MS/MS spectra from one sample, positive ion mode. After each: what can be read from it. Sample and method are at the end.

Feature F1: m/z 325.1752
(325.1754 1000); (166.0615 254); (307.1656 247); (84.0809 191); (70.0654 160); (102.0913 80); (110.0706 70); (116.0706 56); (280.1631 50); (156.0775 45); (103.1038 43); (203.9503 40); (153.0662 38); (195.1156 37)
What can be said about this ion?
Best ion formula, uncertain: C16H25N2O5+. Another ion of the same compound would help confirm this. Estimated probability 0.85. Elutes at 48 s.
Assigned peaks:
  70.0654 C4H8N+
  84.0809 C5H10N+
  102.0913 C5H12NO+
  116.0706 C5H10NO2+
  153.0662 C7H9N2O2+
  166.0615 C9H10O3+•
  307.1656 C16H23N2O4+ loss of H2O
  325.1754 C16H25N2O5+ (precursor)

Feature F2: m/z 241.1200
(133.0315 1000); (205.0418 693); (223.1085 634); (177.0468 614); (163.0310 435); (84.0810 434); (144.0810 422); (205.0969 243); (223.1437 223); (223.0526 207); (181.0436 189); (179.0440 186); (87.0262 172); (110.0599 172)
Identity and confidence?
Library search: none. No confident formula. Precursor loses H2O to 223.1085. By mass alone: 110.0599 C6H8NO+, 84.0810 C5H10N+. Elutes at 58 s.

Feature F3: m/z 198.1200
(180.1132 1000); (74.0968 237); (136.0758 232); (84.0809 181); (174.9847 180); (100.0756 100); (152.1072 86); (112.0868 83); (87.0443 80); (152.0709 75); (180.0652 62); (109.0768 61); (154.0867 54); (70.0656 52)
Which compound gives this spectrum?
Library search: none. No confident formula. By mass alone: 100.0756 C5H10NO+, 87.0443 C4H7O2+, 84.0809 C5H10N+, 74.0968 C4H12N+, 70.0656 C4H8N+. Elutes at 58 s.

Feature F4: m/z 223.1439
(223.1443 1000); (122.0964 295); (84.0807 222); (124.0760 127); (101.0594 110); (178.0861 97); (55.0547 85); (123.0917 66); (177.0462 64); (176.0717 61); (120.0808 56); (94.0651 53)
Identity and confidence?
Best ion formula, uncertain: C12H19N2O2+. Estimated probability 0.85. Elutes at 61 s.
Assigned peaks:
  55.0547 C4H7+
  84.0807 C5H10N+
  94.0651 C6H8N+
  101.0594 C5H9O2+
  120.0808 C8H10N+
  122.0964 C8H12N+
  123.0917 C7H11N2+
  124.0760 C7H10NO+ loss of C5H9NO
  178.0861 C10H12NO2+ loss of C2H7N
  223.1443 C12H19N2O2+ (precursor)

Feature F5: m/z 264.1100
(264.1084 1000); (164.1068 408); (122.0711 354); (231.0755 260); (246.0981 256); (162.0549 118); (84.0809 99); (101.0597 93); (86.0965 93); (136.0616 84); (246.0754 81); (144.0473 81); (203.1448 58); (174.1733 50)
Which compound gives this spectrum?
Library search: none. No confident formula. By mass alone: 136.0616 C5H6N5+, 122.0711 C6H8N3+, 101.0597 C5H9O2+, 86.0965 C5H12N+, 84.0809 C5H10N+. Elutes at 64 s.

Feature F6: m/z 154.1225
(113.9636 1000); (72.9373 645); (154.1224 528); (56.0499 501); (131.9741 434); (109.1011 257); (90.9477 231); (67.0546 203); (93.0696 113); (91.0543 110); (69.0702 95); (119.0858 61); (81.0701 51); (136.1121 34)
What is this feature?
Composition C9H16NO+; not identified further. Some main peaks are unassigned, so the spectrum may be mixed. Elutes at 65 s.

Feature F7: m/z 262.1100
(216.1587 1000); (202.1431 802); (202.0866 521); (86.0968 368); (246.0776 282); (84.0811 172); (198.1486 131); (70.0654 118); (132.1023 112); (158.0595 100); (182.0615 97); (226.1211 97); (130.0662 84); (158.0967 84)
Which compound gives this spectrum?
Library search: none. No confident formula. By mass alone: 158.0967 C11H12N+, 132.1023 C6H14NO2+, 86.0968 C5H12N+, 84.0811 C5H10N+, 70.0654 C4H8N+. Elutes at 67 s.

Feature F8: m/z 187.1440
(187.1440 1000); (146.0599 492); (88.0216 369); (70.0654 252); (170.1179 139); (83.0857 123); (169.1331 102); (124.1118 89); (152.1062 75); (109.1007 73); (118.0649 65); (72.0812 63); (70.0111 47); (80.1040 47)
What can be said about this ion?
Best ion formula, uncertain: C9H19N2O2+. Elutes at 74 s.

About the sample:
Species: Mus musculus
Acquired on: Q Exactive
Latitude and longitude as deposited: 42.06 N, 87.67 W
Treatment: MV
Time: surgery
Sleep: sleep deprivation
Strain: C57BL/6N
Material: stool
Extract: methanol-water (1:1)
Method: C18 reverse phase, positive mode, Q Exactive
Title: ONR Primary - Stool
